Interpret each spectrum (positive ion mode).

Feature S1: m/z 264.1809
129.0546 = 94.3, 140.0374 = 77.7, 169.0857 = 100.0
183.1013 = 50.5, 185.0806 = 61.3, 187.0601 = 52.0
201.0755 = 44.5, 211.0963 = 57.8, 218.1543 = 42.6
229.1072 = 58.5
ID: Ion formula probably C12H26NO5+. Eluted at 161 s.

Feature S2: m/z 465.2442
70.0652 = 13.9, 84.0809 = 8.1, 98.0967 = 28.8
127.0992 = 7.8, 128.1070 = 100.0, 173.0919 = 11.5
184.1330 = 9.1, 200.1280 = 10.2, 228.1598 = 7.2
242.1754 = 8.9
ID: Candidate ion formulas, none certain: C20H37N2O10+, score 0.36; C21H33N6O6+, score 0.16. By mass alone: 173.0919 C7H13N2O3+, 128.1070 C7H14NO+, 98.0967 C6H12N+, 84.0809 C5H10N+, 70.0652 C4H8N+. Eluted at 162 s.

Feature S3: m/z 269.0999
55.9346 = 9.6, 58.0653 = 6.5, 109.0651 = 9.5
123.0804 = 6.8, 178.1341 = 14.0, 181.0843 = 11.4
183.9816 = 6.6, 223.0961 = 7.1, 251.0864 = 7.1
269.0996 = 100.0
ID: Composition C11H18NaO6+; not identified further. This ion alone may not settle the call. Eluted at 168 s.
Fragment ions: 109.0651 = C7H9O+; 181.0843 = C8H14NaO3+ (loss of C3H4O3); 269.0996 = C11H18NaO6+ (precursor)

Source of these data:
Species named by the depositors: Cyanobacteria
Mass spectrometer: Q Exactive
Preparation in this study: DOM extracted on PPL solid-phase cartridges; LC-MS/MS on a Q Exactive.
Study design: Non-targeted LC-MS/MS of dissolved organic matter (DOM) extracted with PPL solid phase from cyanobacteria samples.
Extract: PPL solid phase extraction
Material: dissolved organic matter PPL extract
Project: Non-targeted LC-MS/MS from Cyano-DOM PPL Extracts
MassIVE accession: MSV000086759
